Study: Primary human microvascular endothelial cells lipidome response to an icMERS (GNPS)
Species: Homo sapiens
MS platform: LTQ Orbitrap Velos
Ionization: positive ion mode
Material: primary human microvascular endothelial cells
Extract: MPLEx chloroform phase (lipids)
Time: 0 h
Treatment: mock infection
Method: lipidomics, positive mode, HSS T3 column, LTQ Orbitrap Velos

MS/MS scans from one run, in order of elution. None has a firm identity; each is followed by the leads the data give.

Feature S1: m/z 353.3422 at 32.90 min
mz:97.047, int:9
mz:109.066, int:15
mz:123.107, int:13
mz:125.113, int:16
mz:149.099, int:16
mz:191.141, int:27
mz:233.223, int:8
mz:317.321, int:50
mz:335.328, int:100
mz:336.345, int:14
Composition C23H45O2+; not identified further. A better scan would help confirm this.

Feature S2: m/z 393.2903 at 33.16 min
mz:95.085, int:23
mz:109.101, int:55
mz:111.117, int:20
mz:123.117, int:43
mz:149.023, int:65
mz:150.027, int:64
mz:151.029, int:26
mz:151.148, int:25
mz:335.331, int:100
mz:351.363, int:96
By mass alone: 151.148 C11H19+, 123.117 C9H15+, 111.117 C8H15+, 109.101 C8H13+, 95.085 C7H11+.

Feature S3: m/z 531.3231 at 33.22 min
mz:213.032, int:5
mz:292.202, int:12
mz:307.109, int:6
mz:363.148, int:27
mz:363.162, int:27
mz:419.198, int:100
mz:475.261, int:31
Best ion formula, uncertain: C31H48O5P+. Estimated probability 0.62.
Annotated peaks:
- 213.032: C9H10O4P+
- 307.109: C16H20O4P+
- 419.198: C23H32O5P+
- 475.261: C27H40O5P+ loss of C4H8

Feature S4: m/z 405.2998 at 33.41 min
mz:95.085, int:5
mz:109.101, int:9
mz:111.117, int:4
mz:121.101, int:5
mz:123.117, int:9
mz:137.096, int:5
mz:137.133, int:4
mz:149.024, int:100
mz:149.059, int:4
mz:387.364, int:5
Likely formula C25H40O4 ([M+H]+, ion C25H41O4+). Estimated probability 0.85.
Annotated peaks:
- 95.085: C7H11+
- 109.101: C8H13+
- 111.117: C8H15+
- 121.101: C9H13+
- 123.117: C9H15+
- 137.096: C9H13O+
- 137.133: C10H17+
- 149.024: C8H5O3+
- 149.059: C9H9O2+

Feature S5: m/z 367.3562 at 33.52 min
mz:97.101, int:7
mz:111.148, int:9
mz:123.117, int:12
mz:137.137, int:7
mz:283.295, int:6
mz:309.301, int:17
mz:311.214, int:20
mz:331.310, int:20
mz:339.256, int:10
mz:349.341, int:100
Best ion formula, uncertain: C24H47O2+.

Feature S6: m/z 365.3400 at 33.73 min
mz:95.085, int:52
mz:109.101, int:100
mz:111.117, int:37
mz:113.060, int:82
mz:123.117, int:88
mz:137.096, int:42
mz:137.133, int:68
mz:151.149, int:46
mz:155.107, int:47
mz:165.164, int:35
Candidate ion formulas, none certain: C24H45O2+, score 0.88. If C24H45O2+: fragment formulas: 165.164 C12H21+, 155.107 C9H15O2+, 151.149 C11H19+, 137.133 C10H17+, 137.096 C9H13O+, 123.117 C9H15+, 113.060 C6H9O2+, 111.117 C8H15+, 109.101 C8H13+, 95.085 C7H11+.

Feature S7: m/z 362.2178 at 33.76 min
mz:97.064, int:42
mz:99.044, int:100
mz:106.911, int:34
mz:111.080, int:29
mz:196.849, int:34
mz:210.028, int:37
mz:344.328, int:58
Best ion formula, uncertain: C17H32NO7+. A better scan would help confirm this. Estimated probability 0.75.
Annotated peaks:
- 97.064: C6H9O+
- 99.044: C5H7O2+
- 111.080: C7H11O+

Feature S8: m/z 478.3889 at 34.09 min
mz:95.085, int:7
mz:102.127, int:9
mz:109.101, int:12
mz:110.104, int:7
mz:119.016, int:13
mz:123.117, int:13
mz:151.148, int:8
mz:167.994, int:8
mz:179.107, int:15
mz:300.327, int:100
Best ion formula, uncertain: C29H52NO4+. Estimated probability 0.68.
Annotated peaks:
- 95.085: C7H11+
- 102.127: C6H16N+
- 109.101: C8H13+
- 123.117: C9H15+
- 151.148: C11H19+
- 179.107: C11H15O2+
- 300.327: C19H42NO+

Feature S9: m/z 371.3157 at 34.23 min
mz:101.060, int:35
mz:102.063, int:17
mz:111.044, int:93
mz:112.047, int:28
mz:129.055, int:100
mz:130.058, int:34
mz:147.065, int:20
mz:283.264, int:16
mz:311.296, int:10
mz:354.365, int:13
Likely formula C22H42O4 ([M+H]+, ion C22H43O4+). Likely class: Fatty Acyls. Estimated probability 0.98.
Ranked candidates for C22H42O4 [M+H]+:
- Di(2-ethylhexyl) adipate, CCCCC(CC)COC(=O)CCCCC(=O)OCC(CC)CCCC: 0.30
- Dioctyl adipate, CCCCCCCCOC(=O)CCCCC(=O)OCCCCCCCC: 0.08
- other: 0.62
Annotated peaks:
- 101.060: C5H9O2+
- 111.044: C6H7O2+
- 129.055: C6H9O3+
- 147.065: C6H11O4+
- 283.264: C18H35O2+ loss of C4H8O2

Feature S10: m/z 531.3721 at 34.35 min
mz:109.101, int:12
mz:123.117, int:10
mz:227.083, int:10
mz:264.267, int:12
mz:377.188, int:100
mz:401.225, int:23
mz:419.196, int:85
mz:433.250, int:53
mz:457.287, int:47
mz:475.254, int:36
By mass alone: 123.117 C9H15+, 109.101 C8H13+.

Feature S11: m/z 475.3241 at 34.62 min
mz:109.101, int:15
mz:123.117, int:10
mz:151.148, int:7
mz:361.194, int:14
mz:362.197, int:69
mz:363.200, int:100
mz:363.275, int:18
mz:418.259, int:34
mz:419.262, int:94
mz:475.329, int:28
Losses from the precursor: C4H8 to 419.262. By mass alone: 151.148 C11H19+, 123.117 C9H15+, 109.101 C8H13+.

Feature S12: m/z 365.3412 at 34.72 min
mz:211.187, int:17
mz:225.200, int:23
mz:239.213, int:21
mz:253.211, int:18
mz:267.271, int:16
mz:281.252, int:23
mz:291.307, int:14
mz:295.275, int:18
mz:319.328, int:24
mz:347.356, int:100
Composition C24H45O2+; not identified further. A better scan would help confirm this. Much of the strong signal is not assigned to this ion.

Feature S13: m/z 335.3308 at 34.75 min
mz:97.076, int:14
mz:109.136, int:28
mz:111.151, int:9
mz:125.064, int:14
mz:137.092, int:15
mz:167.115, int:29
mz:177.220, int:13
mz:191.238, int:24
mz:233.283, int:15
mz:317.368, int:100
Composition C23H43O+; not identified further. A better scan would help confirm this. Much of the strong signal is not assigned to this ion.

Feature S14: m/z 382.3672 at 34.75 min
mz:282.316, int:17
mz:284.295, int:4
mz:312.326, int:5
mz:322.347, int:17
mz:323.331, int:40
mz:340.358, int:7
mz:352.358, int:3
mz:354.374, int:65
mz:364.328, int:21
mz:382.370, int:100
Likely formula C24H47NO2 ([M+H]+, ion C24H48NO2+). Estimated probability 0.76.
Annotated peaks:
- 282.316: C19H40N+
- 284.295: C18H38NO+ loss of C6H10O
- 312.326: C20H42NO+ loss of C4H6O
- 322.347: C22H44N+ loss of C2H4O2
- 323.331: C22H43O+ loss of C2H5NO
- 340.358: C22H46NO+ loss of C2H2O
- 352.358: C23H46NO+ loss of CH2O
- 354.374: C23H48NO+ loss of CO
- 382.370: C24H48NO2+ (precursor)

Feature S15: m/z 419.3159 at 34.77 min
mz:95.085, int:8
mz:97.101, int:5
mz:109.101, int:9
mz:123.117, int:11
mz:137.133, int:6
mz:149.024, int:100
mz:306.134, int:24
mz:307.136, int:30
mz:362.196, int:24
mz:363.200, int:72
Likely formula C26H42O4 ([M+H]+, ion C26H43O4+).

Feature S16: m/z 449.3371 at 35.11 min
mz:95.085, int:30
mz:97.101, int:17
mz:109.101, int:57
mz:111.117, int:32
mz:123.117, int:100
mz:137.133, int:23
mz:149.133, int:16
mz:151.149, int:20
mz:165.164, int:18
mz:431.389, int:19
Candidate ion formulas, none certain: C26H45N2O4+, score 0.65. If right, neutral C26H44N2O4, [M+H]+. If C26H45N2O4+: main product ions: 165.164 C12H21+, 151.149 C11H19+, 149.133 C11H17+, 137.133 C10H17+, 123.117 C9H15+, 111.117 C8H15+, 109.101 C8H13+, 97.101 C7H13+, 95.085 C7H11+.

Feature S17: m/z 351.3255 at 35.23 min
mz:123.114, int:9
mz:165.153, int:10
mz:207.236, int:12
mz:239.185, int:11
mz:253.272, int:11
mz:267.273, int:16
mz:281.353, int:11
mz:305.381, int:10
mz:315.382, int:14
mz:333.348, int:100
Composition C23H43O2+; not identified further. A better scan would help confirm this. Much of the strong signal is not assigned to this ion.

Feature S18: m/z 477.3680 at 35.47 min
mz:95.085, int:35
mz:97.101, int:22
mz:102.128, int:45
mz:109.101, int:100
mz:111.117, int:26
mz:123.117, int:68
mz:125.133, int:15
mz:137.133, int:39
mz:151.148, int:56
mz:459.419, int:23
Candidate ion formulas, none certain: C28H49N2O4+, score 0.70. If right, neutral C28H48N2O4, [M+H]+. If C28H49N2O4+: fragment formulas: 151.148 C11H19+, 137.133 C10H17+, 125.133 C9H17+, 123.117 C9H15+, 111.117 C8H15+, 109.101 C8H13+, 102.128 C6H16N+, 97.101 C7H13+, 95.085 C7H11+.

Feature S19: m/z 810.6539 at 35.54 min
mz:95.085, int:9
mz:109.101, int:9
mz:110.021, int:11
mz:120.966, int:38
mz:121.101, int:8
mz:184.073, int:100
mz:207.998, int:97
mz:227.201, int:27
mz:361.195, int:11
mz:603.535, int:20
By mass alone: 121.101 C9H13+, 109.101 C8H13+, 95.085 C7H11+.

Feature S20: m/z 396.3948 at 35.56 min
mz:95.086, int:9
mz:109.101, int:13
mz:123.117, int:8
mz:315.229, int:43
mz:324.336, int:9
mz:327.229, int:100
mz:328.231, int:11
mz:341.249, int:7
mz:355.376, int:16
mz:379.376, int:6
By mass alone: 123.117 C9H15+, 109.101 C8H13+, 95.086 C7H11+.

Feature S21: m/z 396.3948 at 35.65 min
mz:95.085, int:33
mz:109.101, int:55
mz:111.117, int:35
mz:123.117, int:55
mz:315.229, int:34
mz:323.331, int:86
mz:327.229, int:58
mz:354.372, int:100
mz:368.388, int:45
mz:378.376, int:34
By mass alone: 123.117 C9H15+, 111.117 C8H15+, 109.101 C8H13+, 95.085 C7H11+.

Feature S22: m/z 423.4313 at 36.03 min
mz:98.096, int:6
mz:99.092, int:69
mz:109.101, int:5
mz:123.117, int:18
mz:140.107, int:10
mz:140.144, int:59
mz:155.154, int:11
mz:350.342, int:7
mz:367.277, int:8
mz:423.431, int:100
[M+H]+ of C27H54N2O; a weak lead is N-(2,2,6,6-tetramethylpiperidin-4-yl)octadecanamide, CCCCCCCCCCCCCCCCCC(=O)NC1CC(C)(C)NC(C)(C)C1 or something close to it. Estimated probability 0.65.
Ranked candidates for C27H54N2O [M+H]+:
- N-(2,2,6,6-tetramethylpiperidin-4-yl)octadecanamide, CCCCCCCCCCCCCCCCCC(=O)NC1CC(C)(C)NC(C)(C)C1: 0.65
- other: 0.35
Annotated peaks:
- 98.096: C6H12N+
- 99.092: C5H11N2+
- 109.101: C8H13+
- 123.117: C9H15+
- 140.107: C8H14NO+
- 140.144: C9H18N+
- 155.154: C9H19N2+
- 350.342: C23H44NO+ loss of C4H11N
- 423.431: C27H55N2O+ (precursor)

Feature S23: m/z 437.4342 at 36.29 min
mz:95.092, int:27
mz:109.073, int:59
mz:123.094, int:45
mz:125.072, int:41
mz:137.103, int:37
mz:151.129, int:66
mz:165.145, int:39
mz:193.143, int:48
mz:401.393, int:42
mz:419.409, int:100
Composition C29H57O2+; not identified further. A better scan would help confirm this. Much of the strong signal is not assigned to this ion.

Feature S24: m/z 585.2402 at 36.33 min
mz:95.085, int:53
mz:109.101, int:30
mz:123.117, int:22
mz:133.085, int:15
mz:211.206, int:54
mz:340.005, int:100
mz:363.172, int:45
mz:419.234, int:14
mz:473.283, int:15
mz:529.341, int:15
By mass alone: 123.117 C9H15+, 109.101 C8H13+, 95.085 C7H11+.

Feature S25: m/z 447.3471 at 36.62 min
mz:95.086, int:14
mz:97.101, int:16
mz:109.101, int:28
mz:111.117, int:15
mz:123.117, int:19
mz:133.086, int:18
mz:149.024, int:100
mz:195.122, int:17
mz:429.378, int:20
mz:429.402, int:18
Best ion formula, uncertain: C28H47O4+. Likely class: Benzene and substituted derivatives. Estimated probability 0.87.
Ranked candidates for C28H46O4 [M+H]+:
- Didecyl phthalate, CCCCCCCCCCOC(=O)c1ccccc1C(=O)OCCCCCCCCCC: 0.07
- bis(2-propylheptyl) benzene-1,2-dicarboxylate, CCCCCC(CCC)COC(=O)c1ccccc1C(=O)OCC(CCC)CCCCC: 0.05
- other: 0.88
Annotated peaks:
- 95.086: C7H11+
- 97.101: C7H13+
- 109.101: C8H13+
- 111.117: C8H15+
- 123.117: C9H15+
- 149.024: C8H5O3+

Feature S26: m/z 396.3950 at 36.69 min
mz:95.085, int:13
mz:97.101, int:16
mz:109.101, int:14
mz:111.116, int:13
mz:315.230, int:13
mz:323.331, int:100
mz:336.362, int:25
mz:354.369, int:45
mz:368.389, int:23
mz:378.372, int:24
By mass alone: 111.116 C8H15+, 109.101 C8H13+, 97.101 C7H13+, 95.085 C7H11+.

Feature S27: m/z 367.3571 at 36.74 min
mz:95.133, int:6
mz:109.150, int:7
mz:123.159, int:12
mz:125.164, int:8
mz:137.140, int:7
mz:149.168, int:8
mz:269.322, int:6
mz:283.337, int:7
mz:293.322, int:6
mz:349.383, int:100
Best ion formula, uncertain: C24H47O2+. Much of the strong signal is not assigned to this ion.

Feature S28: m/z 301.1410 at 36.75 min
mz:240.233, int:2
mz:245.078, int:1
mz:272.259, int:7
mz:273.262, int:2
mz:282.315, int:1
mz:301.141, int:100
Best ion formula, uncertain: C16H22NaO4+.

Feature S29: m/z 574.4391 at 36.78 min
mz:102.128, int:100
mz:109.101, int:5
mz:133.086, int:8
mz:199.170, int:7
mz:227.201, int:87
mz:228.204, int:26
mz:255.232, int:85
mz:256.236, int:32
By mass alone: 133.086 C6H13O3+, 102.128 C6H16N+.

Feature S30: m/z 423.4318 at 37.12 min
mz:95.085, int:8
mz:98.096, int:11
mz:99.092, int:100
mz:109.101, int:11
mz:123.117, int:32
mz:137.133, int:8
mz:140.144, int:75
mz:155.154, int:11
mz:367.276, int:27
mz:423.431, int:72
[M+H]+ of C27H54N2O; a weak lead is N-(2,2,6,6-tetramethylpiperidin-4-yl)octadecanamide, CCCCCCCCCCCCCCCCCC(=O)NC1CC(C)(C)NC(C)(C)C1 or something close to it. Estimated probability 0.63.
Ranked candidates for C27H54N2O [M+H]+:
- N-(2,2,6,6-tetramethylpiperidin-4-yl)octadecanamide, CCCCCCCCCCCCCCCCCC(=O)NC1CC(C)(C)NC(C)(C)C1: 0.63
- other: 0.37
Annotated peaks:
- 95.085: C7H11+
- 98.096: C6H12N+
- 99.092: C5H11N2+
- 109.101: C8H13+
- 123.117: C9H15+
- 137.133: C10H17+
- 140.144: C9H18N+
- 155.154: C9H19N2+
- 423.431: C27H55N2O+ (precursor)
